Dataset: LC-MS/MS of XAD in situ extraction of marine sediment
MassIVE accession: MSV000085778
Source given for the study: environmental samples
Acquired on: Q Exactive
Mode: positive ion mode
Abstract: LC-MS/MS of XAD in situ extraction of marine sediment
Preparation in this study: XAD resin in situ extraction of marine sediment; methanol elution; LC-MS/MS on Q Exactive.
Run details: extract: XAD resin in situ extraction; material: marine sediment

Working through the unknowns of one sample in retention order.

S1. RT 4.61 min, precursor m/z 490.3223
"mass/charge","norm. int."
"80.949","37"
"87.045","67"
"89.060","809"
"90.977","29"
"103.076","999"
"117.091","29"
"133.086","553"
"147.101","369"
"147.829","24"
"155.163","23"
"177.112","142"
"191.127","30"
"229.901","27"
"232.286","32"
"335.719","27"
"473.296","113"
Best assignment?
[M+NH4]+ of C21H44O11, probably COCCOCCOCCOCCOCCOCCOCCOCCOCCOCCO. Class: Organooxygen compounds. Confidence 0.75.
Peak formulas, by exact mass: m/z 473.296 C21H45O11+ loss of NH3 | m/z 177.112 C8H17O4+ | m/z 147.101 C7H15O3+ from *CCOCCOCCOC | m/z 133.086 C6H13O3+ | m/z 103.076 C5H11O2+ from *CCOCCOC | m/z 89.060 C4H9O2+ | m/z 87.045 C4H7O2+
Ranked candidates for C21H44O11 [M+NH4]+: COCCOCCOCCOCCOCCOCCOCCOCCOCCOCCO: 75% | other: 25%

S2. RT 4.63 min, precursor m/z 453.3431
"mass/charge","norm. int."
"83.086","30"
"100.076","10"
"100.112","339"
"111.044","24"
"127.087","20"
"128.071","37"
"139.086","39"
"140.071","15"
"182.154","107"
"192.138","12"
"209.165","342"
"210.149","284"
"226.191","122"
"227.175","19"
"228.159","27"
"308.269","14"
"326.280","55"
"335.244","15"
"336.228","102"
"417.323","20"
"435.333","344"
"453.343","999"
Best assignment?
The ion is C24H45N4O4+. Class: Lactams. Confidence 1.00.
Peak formulas, by exact mass: m/z 453.343 precursor | m/z 417.323 C24H41N4O2+ loss of 2 H2O | m/z 228.159 C12H22NO3+ | m/z 210.149 C12H20NO2+ | m/z 209.165 C12H21N2O+ | m/z 182.154 C11H20NO+ | m/z 140.071 C7H10NO2+ | m/z 139.086 C7H11N2O+ | m/z 128.071 C6H10NO2+ | m/z 127.087 C6H11N2O+ | m/z 111.044 C6H7O2+ | m/z 100.112 C6H14N+ | m/z 83.086 C6H11+

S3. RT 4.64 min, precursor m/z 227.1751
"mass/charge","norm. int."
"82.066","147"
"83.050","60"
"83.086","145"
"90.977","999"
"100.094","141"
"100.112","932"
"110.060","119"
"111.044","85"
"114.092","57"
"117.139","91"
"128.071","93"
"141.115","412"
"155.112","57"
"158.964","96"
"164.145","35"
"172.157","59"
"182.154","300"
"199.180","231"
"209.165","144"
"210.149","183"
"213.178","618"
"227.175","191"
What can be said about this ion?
The ion is C12H23N2O2+. Confidence 0.99.
Peak formulas, by exact mass: m/z 227.175 precursor | m/z 210.149 C12H20NO2+ loss of NH3 | m/z 209.165 C12H21N2O+ loss of H2O | m/z 199.180 C11H23N2O+ loss of CO | m/z 182.154 C11H20NO+ loss of CH3NO | m/z 128.071 C6H10NO2+ loss of C6H13N | m/z 117.139 C6H17N2+ loss of C6H6O2 | m/z 114.092 C6H12NO+ loss of C6H11NO | m/z 111.044 C6H7O2+ loss of C6H16N2 | m/z 110.060 C6H8NO+ loss of C6H15NO | m/z 100.112 C6H14N+ loss of C6H9NO2 | m/z 83.086 C6H11+ loss of C6H12N2O2 | m/z 83.050 C5H7O+ loss of C7H16N2O | m/z 82.066 C5H8N+ loss of C7H15NO2

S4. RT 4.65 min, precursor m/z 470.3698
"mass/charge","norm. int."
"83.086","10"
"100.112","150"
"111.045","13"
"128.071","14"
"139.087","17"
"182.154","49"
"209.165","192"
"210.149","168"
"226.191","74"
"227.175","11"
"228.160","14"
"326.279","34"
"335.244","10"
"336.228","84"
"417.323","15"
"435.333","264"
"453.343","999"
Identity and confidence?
The ion is C24H48N5O4+.

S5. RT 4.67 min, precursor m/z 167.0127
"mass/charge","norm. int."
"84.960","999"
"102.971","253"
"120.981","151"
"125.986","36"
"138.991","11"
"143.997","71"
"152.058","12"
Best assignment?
Reads as inorganic or metal-containing ion. Confidence 0.80.

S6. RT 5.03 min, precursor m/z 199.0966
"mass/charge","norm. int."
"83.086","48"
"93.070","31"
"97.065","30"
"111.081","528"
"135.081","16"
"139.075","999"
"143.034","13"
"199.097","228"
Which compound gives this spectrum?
Ion C10H15O4+, likely [M+H]+ of C10H14O4; structure open. Confidence 0.78.
Peak formulas, by exact mass: m/z 199.097 precursor | m/z 139.075 C8H11O2+ loss of C2H4O2 | m/z 111.081 C7H11O+ loss of C3H4O3 | m/z 83.086 C6H11+ loss of C4H4O4

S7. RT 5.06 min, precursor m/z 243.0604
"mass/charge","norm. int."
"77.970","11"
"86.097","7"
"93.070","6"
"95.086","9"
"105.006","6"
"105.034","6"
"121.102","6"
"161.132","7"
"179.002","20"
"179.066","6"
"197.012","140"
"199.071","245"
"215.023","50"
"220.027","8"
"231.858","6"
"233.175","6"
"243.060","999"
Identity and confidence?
Likely calcium adduct ion: CaC9H17NO2S+. Confidence 0.58.

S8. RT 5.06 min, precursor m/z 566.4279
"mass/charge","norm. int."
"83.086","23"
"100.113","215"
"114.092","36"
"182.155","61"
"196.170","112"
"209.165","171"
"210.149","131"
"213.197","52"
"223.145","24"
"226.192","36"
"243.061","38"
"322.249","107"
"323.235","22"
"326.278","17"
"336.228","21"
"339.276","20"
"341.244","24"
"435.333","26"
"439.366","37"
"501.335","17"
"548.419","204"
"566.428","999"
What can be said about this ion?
Ion C30H56N5O5+, likely [M+H]+ of C30H55N5O5; structure open. Confidence 0.76.
Peak formulas, by exact mass: m/z 566.428 precursor | m/z 548.419 C30H54N5O4+ loss of H2O | m/z 439.366 C24H47N4O3+ loss of C6H9NO2 | m/z 435.333 C24H43N4O3+ loss of C6H13NO2 | m/z 341.244 C18H33N2O4+ | m/z 339.276 C18H35N4O2+ | m/z 336.228 C18H30N3O3+ | m/z 322.249 C18H32N3O2+ | m/z 243.061 C7H9N5O5+• | m/z 226.192 C12H24N3O+ | m/z 223.145 C12H19N2O2+ | m/z 213.197 C12H25N2O+ | m/z 210.149 C12H20NO2+ | m/z 209.165 C12H21N2O+ | m/z 196.170 C12H22NO+ | m/z 182.155 C11H20NO+ | m/z 114.092 C6H12NO+ | m/z 100.113 C6H14N+ | m/z 83.086 C6H11+

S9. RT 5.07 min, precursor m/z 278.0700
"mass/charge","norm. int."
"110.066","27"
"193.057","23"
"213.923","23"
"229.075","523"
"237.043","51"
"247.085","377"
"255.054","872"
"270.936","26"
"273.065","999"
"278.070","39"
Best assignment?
Reads as metal adduct ion. Confidence 0.68.

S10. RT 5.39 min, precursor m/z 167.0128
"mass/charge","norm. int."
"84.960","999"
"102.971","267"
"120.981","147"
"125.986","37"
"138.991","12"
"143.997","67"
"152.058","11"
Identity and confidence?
Reads as inorganic or metal-containing ion. Confidence 0.80.

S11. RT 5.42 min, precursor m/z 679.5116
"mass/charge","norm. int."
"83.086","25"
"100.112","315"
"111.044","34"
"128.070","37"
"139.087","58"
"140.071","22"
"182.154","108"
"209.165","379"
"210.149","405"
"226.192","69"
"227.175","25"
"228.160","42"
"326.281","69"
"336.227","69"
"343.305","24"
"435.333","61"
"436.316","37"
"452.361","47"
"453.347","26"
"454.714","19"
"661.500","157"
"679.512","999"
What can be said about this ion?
[M+H]+ of C36H66N6O6; a weak lead is O=C1CCCCC(=O)NCCCCCCNC(=O)CCCCC(=O)NCCCCCCNC(=O)CCCCC(=O)NCCCCCCN1 or something close to it. Class: Lactams. Confidence 0.51.
Peak formulas, by exact mass: m/z 679.512 precursor | m/z 452.361 C24H46N5O3+ | m/z 436.316 C19H42N5O6+ | m/z 435.333 C24H43N4O3+ | m/z 326.281 C18H36N3O2+ | m/z 228.160 C12H22NO3+ | m/z 227.175 C12H23N2O2+ | m/z 226.192 C12H24N3O+ | m/z 210.149 C12H20NO2+ | m/z 209.165 C12H21N2O+ | m/z 182.154 C11H20NO+ | m/z 140.071 C7H10NO2+ | m/z 139.087 C7H11N2O+ | m/z 128.070 C6H10NO2+ | m/z 111.044 C6H7O2+ | m/z 100.112 C6H14N+ | m/z 83.086 C6H11+
Ranked candidates for C36H66N6O6 [M+H]+: O=C1CCCCC(=O)NCCCCCCNC(=O)CCCCC(=O)NCCCCCCNC(=O)CCCCC(=O)NCCCCCCN1: 35% | other: 65%

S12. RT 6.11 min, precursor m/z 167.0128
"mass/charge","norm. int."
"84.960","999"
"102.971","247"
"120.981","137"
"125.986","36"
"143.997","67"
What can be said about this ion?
Reads as inorganic or metal-containing ion. Confidence 0.80.

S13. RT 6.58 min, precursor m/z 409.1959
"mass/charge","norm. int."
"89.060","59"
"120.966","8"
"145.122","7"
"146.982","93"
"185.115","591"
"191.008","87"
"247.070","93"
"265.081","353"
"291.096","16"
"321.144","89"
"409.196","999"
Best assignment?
[M+Na]+ of C16H35O8P; best candidate, uncertain: bis[2-(2-butoxyethoxy)ethyl] hydrogen phosphate, CCCCOCCOCCOP(=O)(O)OCCOCCOCCCC. Class: Organic phosphoric acids and derivatives. Confidence 0.69.
Peak formulas, by exact mass: m/z 409.196 precursor | m/z 191.008 C4H9NaO5P+ | m/z 185.115 C8H18NaO3+ | m/z 146.982 C2H5NaO4P+ | m/z 89.060 C4H9O2+
Ranked candidates for C16H35O8P [M+Na]+: bis[2-(2-butoxyethoxy)ethyl] hydrogen phosphate, CCCCOCCOCCOP(=O)(O)OCCOCCOCCCC: 69% | other: 31%

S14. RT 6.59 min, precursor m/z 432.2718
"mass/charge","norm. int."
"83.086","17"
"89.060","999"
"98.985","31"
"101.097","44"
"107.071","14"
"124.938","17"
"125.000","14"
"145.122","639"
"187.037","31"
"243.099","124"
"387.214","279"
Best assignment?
Ion C18H43NO8P+, likely [M+NH4]+ of C18H39O8P; structure open. Class: Organic phosphoric acids and derivatives. Confidence 0.79.
Peak formulas, by exact mass: m/z 387.214 C16H36O8P+ loss of C2H7N | m/z 243.099 C8H20O6P+ loss of C10H23NO2 | m/z 145.122 C8H17O2+ | m/z 101.097 C6H13O+ | m/z 89.060 C4H9O2+
Ranked candidates for C18H39O8P [M+NH4]+: bis[2-(2-butoxyethoxy)ethyl] ethyl phosphate, CCCCOCCOCCOP(=O)(OCC)OCCOCCOCCCC: 30% | other: 70%

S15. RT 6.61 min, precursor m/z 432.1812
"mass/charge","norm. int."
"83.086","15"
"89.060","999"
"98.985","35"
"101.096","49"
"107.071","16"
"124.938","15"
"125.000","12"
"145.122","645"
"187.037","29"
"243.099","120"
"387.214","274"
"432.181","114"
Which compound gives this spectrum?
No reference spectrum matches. Formula: undetermined. Fragments with one fitting formula: 145.122 C8H17O2+, 89.060 C4H9O2+. Possible markers: 89.060 (polyethylene glycol unit).

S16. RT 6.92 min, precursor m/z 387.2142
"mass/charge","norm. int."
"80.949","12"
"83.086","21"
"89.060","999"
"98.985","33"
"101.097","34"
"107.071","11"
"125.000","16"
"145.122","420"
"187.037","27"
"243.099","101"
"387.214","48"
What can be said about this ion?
[M+H]+ of C16H35O8P; best candidate, uncertain: bis[2-(2-butoxyethoxy)ethyl] hydrogen phosphate, CCCCOCCOCCOP(=O)(O)OCCOCCOCCCC. Class: Organic phosphoric acids and derivatives. Confidence 0.69.
Peak formulas, by exact mass: m/z 387.214 precursor | m/z 243.099 C8H20O6P+ loss of C8H16O2 | m/z 145.122 C8H17O2+ | m/z 89.060 C4H9O2+
Ranked candidates for C16H35O8P [M+H]+: bis[2-(2-butoxyethoxy)ethyl] hydrogen phosphate, CCCCOCCOCCOP(=O)(O)OCCOCCOCCCC: 69% | other: 31%

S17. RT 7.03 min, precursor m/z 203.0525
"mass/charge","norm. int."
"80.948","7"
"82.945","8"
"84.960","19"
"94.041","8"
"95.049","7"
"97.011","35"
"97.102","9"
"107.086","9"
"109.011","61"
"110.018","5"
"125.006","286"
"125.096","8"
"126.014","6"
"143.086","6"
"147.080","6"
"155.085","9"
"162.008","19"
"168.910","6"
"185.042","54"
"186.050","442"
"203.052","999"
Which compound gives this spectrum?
[M+H]+ of C12H10OS; best candidate, uncertain: Diphenylsulfoxide, [O-][S+](c1ccccc1)c1ccccc1. Class: Benzene and substituted derivatives. Confidence 0.65.
Peak formulas, by exact mass: m/z 203.052 precursor | m/z 186.050 C12H10S+• | m/z 185.042 C12H9S+ loss of H2O | m/z 125.006 C6H5OS+ loss of C6H6 | m/z 109.011 C6H5S+ loss of C6H6O | m/z 97.011 C5H5S+ loss of C7H6O
Ranked candidates for C12H10OS [M+H]+: Diphenylsulfoxide, [O-][S+](c1ccccc1)c1ccccc1: 65% | other: 35%

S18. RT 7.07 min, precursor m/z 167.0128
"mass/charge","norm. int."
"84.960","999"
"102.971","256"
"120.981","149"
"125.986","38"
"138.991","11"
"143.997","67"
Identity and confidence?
Reads as inorganic or metal-containing ion. Confidence 0.80.

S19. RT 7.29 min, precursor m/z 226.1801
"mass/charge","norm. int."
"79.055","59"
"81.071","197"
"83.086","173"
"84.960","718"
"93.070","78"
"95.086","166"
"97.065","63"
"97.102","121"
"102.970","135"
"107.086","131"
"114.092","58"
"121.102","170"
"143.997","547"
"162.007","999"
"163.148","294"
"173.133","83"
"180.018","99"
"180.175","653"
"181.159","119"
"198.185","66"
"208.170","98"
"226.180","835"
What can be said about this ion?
Ion formula probably C13H24NO2+.

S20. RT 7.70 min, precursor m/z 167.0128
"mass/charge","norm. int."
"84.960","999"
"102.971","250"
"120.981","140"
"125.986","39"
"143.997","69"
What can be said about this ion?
Reads as inorganic or metal-containing ion. Confidence 0.80.

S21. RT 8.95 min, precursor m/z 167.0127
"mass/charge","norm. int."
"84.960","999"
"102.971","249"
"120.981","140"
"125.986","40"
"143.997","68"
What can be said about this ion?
Reads as inorganic or metal-containing ion. Confidence 0.80.

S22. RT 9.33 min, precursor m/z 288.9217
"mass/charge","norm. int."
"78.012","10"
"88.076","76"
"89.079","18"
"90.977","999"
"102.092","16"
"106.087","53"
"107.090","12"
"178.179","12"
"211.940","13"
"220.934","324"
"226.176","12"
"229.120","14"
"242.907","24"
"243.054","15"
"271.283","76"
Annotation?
Reads as inorganic or metal-containing ion. Confidence 0.80.
